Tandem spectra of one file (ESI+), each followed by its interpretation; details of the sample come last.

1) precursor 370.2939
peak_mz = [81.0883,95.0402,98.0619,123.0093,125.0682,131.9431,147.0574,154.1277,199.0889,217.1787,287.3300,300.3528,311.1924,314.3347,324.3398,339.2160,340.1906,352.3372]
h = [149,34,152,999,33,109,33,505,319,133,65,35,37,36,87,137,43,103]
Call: Tentative composition C21H40NO4+. Much of the strong signal is not assigned to this ion. tR 443 s.

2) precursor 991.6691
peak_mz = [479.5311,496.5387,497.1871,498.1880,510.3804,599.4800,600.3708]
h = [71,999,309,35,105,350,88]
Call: Composition C48H101N2O14P2+; not identified further. A better scan would help confirm this. Much of the strong signal is not assigned to this ion. tR 444 s.

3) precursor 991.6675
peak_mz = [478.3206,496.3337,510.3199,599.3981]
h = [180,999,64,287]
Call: Composition C48H101N2O14P2+; not identified further. A better scan would help confirm this. tR 453 s.

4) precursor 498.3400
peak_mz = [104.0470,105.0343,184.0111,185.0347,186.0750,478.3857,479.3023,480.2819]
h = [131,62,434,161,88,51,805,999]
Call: Tentative composition C27H48NO7+. A better scan would help confirm this. Much of the strong signal is not assigned to this ion. tR 453 s.

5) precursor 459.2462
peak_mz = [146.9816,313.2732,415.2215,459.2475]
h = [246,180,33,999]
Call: [M+Na]+ of C21H41O7P; a weak lead is C=COP(=O)(O)OCC(O)COC(=O)CCCCCCCCCCCCCCC or something close to it. Likely class: Glycerophospholipids. tR 454 s.
Assigned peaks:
- 146.9816: C2H5NaO4P+
- 313.2732: C19H37O3+
- 415.2215: C19H37NaO6P+ (loss of C2H4O)
- 459.2475: precursor
Possible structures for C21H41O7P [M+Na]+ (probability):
- C=COP(=O)(O)OCC(O)COC(=O)CCCCCCCCCCCCCCC 0.25
- CCCCCCCCCCCCCCCC(=O)OCC(O)COP1(=O)OCCO1 (in silico) 0.10
- other 0.65

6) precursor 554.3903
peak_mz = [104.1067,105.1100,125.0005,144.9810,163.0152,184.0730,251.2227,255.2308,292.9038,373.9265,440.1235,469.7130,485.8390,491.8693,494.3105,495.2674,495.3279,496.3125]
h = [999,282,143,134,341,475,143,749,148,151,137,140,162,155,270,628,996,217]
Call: Tentative composition C26H57N3O7P+. A better scan would help confirm this. tR 456 s.
Assigned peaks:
- 104.1067: C5H14NO+
- 125.0005: C2H6O4P+
- 163.0152: C5H8O4P+
- 184.0730: C5H15NO4P+
- 255.2308: C16H31O2+
- 496.3125: C22H47N3O7P+ (loss of C4H10)

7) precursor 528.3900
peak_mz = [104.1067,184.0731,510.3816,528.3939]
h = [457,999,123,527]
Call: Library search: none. No confident formula. Mass differences fit H2O to 510.3816. Fragments with one fitting formula: 104.1067 C5H14NO+. Commonly read as 104.1067 (choline), though other structures fit. tR 459 s.

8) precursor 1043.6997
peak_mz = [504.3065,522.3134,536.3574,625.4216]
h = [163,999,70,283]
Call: Composition C52H105N2O14P2+; not identified further. A better scan would help confirm this. Much of the strong signal is not assigned to this ion. tR 461 s.

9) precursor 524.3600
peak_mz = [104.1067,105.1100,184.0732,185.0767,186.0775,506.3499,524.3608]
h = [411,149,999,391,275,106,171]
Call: Composition C26H53NO7P+; not identified further. The selected precursor is its M+2 isotope peak. tR 461 s.

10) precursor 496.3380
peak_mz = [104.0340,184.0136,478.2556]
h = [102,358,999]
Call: Composition C24H51NO7P+; not identified further. A better scan would help confirm this. Much of the strong signal is not assigned to this ion. tR 465 s.

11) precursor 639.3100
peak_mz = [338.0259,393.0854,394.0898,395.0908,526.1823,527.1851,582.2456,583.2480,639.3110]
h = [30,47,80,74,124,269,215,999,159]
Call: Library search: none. Candidate ion formulas, none certain: C31H47N2O12+ 0.10. Mass differences fit C4H8 to 583.2480. tR 465 s.

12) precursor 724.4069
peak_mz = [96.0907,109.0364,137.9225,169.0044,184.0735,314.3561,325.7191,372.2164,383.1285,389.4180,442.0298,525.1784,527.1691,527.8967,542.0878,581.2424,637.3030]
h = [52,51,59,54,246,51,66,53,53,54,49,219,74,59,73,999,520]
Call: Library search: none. Candidate ion formulas, none certain: C34H62NO15+ 0.12. tR 466 s.

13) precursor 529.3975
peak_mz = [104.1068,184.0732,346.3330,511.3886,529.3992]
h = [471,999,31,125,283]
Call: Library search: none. Candidate ion formulas, none certain: C32H53N2O4+ 0.82; C25H58N2O7P+ 0.16. Top candidate: [M+H]+ of C32H52N2O4. Under C32H53N2O4+: peaks explained: 511.3886 C32H51N2O3+, 104.1068 C5H14NO+. Mass differences fit H2O to 511.3886. tR 468 s.

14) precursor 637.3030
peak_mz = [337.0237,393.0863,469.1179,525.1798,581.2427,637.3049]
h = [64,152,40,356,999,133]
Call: Tentative composition C33H51O8P2+. This ion alone may not settle the call. tR 472 s.
Assigned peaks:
- 337.0237: C11H15O8P2+
- 393.0863: C15H23O8P2+
- 525.1798: C25H35O8P2+
- 581.2427: C29H43O8P2+ (loss of C4H8)
- 637.3049: precursor

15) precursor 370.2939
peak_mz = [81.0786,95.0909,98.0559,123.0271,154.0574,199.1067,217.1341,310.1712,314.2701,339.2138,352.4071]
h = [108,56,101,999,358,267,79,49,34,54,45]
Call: Tentative composition C21H40NO4+. A better scan would help confirm this. Much of the strong signal is not assigned to this ion. tR 479 s.

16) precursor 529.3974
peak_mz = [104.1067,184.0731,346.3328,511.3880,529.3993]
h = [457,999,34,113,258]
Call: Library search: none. Candidate ion formulas, none certain: C32H53N2O4+ 0.82; C25H58N2O7P+ 0.16. Top candidate: [M+H]+ of C32H52N2O4. Under C32H53N2O4+: fragments: 511.3880 C32H51N2O3+, 104.1067 C5H14NO+. Mass differences fit H2O to 511.3880. tR 479 s.

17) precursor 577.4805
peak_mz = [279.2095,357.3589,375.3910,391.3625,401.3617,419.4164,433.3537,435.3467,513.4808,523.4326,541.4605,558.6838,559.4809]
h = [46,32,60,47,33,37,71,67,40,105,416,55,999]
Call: Tentative composition C36H65O5+. Much of the strong signal is not assigned to this ion. tR 482 s.

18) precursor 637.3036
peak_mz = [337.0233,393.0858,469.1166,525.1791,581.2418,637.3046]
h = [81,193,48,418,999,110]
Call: Tentative composition C33H51O8P2+. This ion alone may not settle the call. tR 486 s.
Assigned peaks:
- 337.0233: C11H15O8P2+
- 393.0858: C15H23O8P2+
- 469.1166: C21H27O8P2+
- 525.1791: C25H35O8P2+
- 581.2418: C29H43O8P2+ (loss of C4H8)
- 637.3046: precursor

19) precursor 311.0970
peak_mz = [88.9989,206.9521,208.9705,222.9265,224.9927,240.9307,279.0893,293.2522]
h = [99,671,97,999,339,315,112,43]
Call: Reads as siloxane background ion. A better scan would help confirm this. tR 492 s.

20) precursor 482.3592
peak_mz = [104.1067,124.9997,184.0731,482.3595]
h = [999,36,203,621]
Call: Likely the lipid LPC O-16:0 (C24H52NO6P, [M+H]+). tR 495 s.
Assigned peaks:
- 104.1067: C5H14NO+
- 184.0731: C5H15NO4P+
- 482.3595: precursor

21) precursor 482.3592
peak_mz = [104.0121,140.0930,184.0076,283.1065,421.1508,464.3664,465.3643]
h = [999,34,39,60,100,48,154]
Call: Likely the lipid LPC O-16:0 (C24H52NO6P, [M+H]+). A better scan would help confirm this. tR 496 s.

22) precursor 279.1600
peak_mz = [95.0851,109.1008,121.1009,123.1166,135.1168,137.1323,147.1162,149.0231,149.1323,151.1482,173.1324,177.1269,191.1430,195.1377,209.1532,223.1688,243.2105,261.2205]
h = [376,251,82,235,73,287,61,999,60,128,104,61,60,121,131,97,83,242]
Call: Likely formula C16H22O4 ([M+H]+, ion C16H23O4+). Likely class: Benzene and substituted derivatives. tR 496 s.
Assigned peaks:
- 95.0851: C7H11+
- 109.1008: C8H13+
- 121.1009: C9H13+
- 123.1166: C9H15+
- 135.1168: C10H15+
- 137.1323: C10H17+
- 147.1162: C11H15+
- 149.0231: C8H5O3+
- 149.1323: C11H17+
- 151.1482: C11H19+
- 173.1324: C13H17+
- 177.1269: C12H17O+
- 191.1430: C13H19O+ (loss of C3H4O3)
- 195.1377: C12H19O2+ (loss of C4H4O2)
- 209.1532: C13H21O2+ (loss of C3H2O2)
- 223.1688: C14H23O2+ (loss of C2O2)
Possible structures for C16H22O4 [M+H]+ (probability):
- Dibutyl phthalate, CCCCOC(=O)c1ccccc1C(=O)OCCCC 0.30
- Diisobutyl phthalate, CC(C)COC(=O)c1ccccc1C(=O)OCC(C)C 0.10
- MEHP, CCCCC(CC)COC(=O)c1ccccc1C(=O)O 0.04
- other 0.56

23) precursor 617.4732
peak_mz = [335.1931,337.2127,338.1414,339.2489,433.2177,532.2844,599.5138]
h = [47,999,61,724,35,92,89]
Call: Tentative composition C36H66NaO6+. A better scan would help confirm this. tR 498 s.
Assigned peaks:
- 339.2489: C18H36NaO4+

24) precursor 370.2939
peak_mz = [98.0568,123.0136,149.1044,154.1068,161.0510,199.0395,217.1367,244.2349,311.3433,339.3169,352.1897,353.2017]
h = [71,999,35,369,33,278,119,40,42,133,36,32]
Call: Tentative composition C21H40NO4+. A better scan would help confirm this. Much of the strong signal is not assigned to this ion. tR 500 s.

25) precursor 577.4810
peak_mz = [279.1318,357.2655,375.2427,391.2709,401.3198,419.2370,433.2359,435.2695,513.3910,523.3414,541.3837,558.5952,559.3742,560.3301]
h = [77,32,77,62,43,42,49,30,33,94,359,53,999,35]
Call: Composition C36H65O5+; not identified further. A better scan would help confirm this. Much of the strong signal is not assigned to this ion. tR 501 s.

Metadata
Source: Homo sapiens
Mass spectrometer: LTQ Velos ETD
Method: LC-MS/MS lipidomics positive mode
Material: blood plasma
Clinical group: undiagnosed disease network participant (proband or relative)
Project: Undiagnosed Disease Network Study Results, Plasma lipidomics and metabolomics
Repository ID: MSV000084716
